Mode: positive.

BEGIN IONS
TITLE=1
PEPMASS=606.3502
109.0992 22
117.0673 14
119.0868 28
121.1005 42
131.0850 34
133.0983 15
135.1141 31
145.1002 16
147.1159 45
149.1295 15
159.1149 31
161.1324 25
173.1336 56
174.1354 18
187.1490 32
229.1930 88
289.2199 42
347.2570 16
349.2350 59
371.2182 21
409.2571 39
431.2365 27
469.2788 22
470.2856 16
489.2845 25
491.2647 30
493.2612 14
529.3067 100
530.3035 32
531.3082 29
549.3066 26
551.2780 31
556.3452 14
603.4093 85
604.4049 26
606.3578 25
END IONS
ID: Tentative composition C29H52NO12+. This scan alone may not settle the call. Eluted at 364 s.

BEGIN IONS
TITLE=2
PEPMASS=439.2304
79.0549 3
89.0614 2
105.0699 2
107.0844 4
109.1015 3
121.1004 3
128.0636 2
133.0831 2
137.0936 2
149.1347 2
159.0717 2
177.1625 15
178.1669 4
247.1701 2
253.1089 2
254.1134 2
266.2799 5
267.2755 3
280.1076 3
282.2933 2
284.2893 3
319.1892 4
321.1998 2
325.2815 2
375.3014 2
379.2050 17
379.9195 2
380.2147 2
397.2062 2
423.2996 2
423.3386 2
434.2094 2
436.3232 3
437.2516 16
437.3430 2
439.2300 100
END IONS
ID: Tentative composition C21H36NaO8+. Eluted at 364 s.

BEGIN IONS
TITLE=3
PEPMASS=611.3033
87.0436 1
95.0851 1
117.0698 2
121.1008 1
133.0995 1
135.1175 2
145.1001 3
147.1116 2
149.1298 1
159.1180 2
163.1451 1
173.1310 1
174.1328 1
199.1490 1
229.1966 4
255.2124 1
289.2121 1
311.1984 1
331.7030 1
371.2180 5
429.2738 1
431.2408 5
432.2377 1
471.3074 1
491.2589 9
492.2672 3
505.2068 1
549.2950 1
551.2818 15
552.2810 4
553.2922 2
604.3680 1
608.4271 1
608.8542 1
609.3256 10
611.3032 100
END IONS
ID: Tentative composition C29H48NaO12+. This scan alone may not settle the call. Confidence 0.79. Eluted at 364 s.
Annotated peaks: m/z 611.3032 precursor; m/z 551.2818 C27H44NaO10+ (loss of C2H4O2); m/z 492.2672 C25H41NaO8+•; m/z 491.2589 C25H40NaO8+ (loss of C4H8O4); m/z 471.3074 C27H44NaO5+ (loss of C2H4O7); m/z 431.2408 C23H36NaO6+ (loss of C6H12O6); m/z 371.2180 C21H32NaO4+; m/z 289.2121 C17H30NaO2+; m/z 173.1310 C13H17+; m/z 145.1001 C11H13+; m/z 121.1008 C9H13+; m/z 117.0698 C9H9+; m/z 95.0851 C7H11+; m/z 87.0436 C4H7O2+

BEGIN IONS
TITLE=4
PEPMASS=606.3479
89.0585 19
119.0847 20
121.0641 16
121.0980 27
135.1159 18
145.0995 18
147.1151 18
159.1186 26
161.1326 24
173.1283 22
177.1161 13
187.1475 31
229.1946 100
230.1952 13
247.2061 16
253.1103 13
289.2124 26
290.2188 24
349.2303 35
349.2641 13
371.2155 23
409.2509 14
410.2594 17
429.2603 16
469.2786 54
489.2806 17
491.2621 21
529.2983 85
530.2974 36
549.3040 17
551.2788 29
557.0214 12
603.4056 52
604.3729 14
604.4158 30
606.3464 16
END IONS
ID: Tentative composition C29H52NO12+. This scan alone may not settle the call. Eluted at 365 s.

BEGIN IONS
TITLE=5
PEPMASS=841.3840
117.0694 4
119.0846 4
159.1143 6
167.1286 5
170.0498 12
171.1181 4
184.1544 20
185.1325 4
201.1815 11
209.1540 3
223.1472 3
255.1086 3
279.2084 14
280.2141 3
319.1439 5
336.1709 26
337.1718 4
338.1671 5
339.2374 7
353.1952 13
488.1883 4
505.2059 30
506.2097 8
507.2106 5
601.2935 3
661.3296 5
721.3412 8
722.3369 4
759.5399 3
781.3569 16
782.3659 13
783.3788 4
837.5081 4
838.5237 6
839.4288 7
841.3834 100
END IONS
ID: Tentative composition C41H54N8NaO10+. This scan alone may not settle the call. Confidence 0.72. Eluted at 365 s.
Annotated peaks: m/z 841.3834 precursor; m/z 223.1472 C17H19+; m/z 201.1815 C8H21N6+; m/z 185.1325 C14H17+; m/z 184.1544 C8H18N5+; m/z 167.1286 C8H15N4+; m/z 119.0846 C9H11+; m/z 117.0694 C9H9+

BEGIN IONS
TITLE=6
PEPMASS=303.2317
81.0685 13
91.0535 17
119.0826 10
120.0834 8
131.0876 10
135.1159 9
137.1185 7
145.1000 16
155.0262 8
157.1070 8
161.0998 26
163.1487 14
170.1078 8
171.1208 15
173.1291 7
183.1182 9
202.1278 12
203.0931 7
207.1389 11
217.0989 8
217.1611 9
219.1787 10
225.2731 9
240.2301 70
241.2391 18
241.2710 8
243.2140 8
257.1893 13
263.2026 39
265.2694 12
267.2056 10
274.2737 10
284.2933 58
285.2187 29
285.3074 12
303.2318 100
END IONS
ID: Tentative composition C20H31O2+. Eluted at 365 s.

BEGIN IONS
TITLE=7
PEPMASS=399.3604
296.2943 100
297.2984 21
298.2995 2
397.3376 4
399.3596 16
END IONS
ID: [M+H]+ of C23H46N2O3; probably pendecamaine, CCCCCCCCCCCCCCCC(=O)NCCC[N+](C)(C)CC(=O)[O-] or a near isomer. Class: Carboxylic acids and derivatives. Confidence 0.80. Eluted at 365 s.
Ranked candidates for C23H46N2O3 [M+H]+: pendecamaine, CCCCCCCCCCCCCCCC(=O)NCCC[N+](C)(C)CC(=O)[O-] (80%); none of these (20%)
Annotated peaks: m/z 399.3596 precursor; m/z 296.2943 C19H38NO+ (loss of C4H9NO2)

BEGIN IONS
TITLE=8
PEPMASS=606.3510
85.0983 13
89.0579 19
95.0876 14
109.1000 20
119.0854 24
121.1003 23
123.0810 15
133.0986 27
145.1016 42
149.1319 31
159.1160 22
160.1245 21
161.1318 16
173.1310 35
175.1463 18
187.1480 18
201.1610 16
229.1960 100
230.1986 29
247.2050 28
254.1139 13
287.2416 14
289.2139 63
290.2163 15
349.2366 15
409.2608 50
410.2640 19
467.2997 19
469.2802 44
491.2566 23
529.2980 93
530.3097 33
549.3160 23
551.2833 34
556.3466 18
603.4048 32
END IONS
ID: Tentative composition C29H52NO12+. This scan alone may not settle the call. Confidence 0.61. Eluted at 366 s.
Annotated peaks: m/z 529.2980 C27H45O10+ (loss of C2H7NO2); m/z 469.2802 C28H39NO5+•; m/z 467.2997 C26H43O7+ (loss of C3H9NO5); m/z 409.2608 C26H35NO3+•; m/z 349.2366 C21H33O4+; m/z 254.1139 C13H18O5+•; m/z 247.2050 C17H27O+; m/z 187.1480 C14H19+; m/z 173.1310 C13H17+; m/z 161.1318 C12H17+; m/z 160.1245 C12H16+•; m/z 159.1160 C12H15+; m/z 149.1319 C11H17+; m/z 145.1016 C11H13+; m/z 123.0810 C8H11O+; m/z 121.1003 C9H13+; m/z 119.0854 C9H11+; m/z 109.1000 C8H13+

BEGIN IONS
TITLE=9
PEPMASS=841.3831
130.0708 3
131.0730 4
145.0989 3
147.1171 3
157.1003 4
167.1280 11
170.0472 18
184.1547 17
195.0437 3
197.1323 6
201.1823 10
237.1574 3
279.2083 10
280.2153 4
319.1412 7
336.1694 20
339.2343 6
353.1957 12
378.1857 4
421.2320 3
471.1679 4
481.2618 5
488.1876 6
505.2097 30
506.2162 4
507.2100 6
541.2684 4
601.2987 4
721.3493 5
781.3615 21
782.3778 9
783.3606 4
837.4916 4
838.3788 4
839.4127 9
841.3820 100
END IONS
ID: Tentative composition C41H54N8NaO10+. This scan alone may not settle the call. Confidence 0.61. Eluted at 366 s.
Annotated peaks: m/z 841.3820 precursor; m/z 781.3615 C39H50N8NaO8+ (loss of C2H4O2); m/z 721.3493 C35H50N6NaO9+ (loss of C6H4N2O); m/z 336.1694 C20H22N3O2+; m/z 201.1823 C8H21N6+; m/z 197.1323 C15H17+; m/z 195.0437 C13H7O2+; m/z 184.1547 C8H18N5+; m/z 170.0472 C10H6N2O+•; m/z 167.1280 C8H15N4+; m/z 157.1003 C12H13+; m/z 147.1171 C11H15+; m/z 131.0730 C9H9N+•

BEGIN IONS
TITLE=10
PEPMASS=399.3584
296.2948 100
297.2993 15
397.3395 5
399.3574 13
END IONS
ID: [M+H]+ of C23H46N2O3; probably pendecamaine, CCCCCCCCCCCCCCCC(=O)NCCC[N+](C)(C)CC(=O)[O-] or a near isomer. Class: Carboxylic acids and derivatives. Confidence 0.80. Eluted at 366 s.
Ranked candidates for C23H46N2O3 [M+H]+: pendecamaine, CCCCCCCCCCCCCCCC(=O)NCCC[N+](C)(C)CC(=O)[O-] (80%); none of these (20%)
Annotated peaks: m/z 399.3574 precursor; m/z 296.2948 C19H38NO+ (loss of C4H9NO2)

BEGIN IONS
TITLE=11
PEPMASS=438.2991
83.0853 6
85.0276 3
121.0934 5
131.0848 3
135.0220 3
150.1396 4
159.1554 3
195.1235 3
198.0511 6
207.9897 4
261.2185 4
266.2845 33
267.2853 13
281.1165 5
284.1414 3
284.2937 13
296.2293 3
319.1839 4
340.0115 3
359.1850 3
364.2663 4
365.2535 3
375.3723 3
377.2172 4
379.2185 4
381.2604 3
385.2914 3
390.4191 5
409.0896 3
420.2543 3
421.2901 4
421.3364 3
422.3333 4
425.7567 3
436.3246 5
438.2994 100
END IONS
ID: Low-mass fragments fit 131.0848 C10H11+, 85.0276 C4H5O2+, 83.0853 C6H11+. Eluted at 366 s.

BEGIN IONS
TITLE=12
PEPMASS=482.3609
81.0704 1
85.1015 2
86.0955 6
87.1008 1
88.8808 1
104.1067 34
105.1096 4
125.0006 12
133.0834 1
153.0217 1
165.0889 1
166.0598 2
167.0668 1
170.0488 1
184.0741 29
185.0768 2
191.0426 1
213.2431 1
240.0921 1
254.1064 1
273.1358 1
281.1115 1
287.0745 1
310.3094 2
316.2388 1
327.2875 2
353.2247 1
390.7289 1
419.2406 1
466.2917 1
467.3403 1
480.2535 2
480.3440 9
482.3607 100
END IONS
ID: The ion is C24H53NO6P+. This scan alone may not settle the call. Eluted at 367 s.

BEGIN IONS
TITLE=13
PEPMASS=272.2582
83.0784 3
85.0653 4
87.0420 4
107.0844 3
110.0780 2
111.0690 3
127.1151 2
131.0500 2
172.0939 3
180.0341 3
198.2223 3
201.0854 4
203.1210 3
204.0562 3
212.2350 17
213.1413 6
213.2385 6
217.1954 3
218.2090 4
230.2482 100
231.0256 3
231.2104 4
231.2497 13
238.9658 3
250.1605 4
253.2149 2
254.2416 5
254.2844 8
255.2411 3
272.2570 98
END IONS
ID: The ion is C16H34NO2+. This scan alone may not settle the call. Eluted at 367 s.

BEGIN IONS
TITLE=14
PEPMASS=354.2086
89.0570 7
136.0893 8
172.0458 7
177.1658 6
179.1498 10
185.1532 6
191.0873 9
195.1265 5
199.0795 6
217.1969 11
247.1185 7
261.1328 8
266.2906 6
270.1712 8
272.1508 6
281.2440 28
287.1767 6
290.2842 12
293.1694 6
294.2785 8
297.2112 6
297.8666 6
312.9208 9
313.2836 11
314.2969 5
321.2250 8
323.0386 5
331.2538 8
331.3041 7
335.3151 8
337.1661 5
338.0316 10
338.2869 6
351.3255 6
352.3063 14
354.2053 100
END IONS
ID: Tentative composition C17H33NNaO3S+. Another ion of the same compound would help confirm this. Eluted at 367 s.

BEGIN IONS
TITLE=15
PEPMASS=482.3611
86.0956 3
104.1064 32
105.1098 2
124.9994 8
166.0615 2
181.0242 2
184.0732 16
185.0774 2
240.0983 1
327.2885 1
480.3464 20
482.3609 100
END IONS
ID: Probably LPC O-16:0, C24H52NO6P, as [M+H]+. Confidence 0.74. Eluted at 368 s.
Annotated peaks: m/z 482.3609 precursor; m/z 327.2885 C20H39O3+ (loss of C4H14NO3P); m/z 184.0732 C5H15NO4P+; m/z 166.0615 C5H13NO3P+; m/z 124.9994 C2H6O4P+; m/z 104.1064 C5H14NO+; m/z 86.0956 C5H12N+

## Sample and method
Organism or sample type: Homo sapiens
Mass spectrometer: maXis
Preparation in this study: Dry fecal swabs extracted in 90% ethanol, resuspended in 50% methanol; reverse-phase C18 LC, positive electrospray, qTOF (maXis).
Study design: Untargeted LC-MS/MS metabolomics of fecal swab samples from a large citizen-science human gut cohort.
Material: feces
Clinical group: unhealthy (not otherwise specified)
Extract: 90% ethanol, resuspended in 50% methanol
Dataset: AmericanGut3K dataset
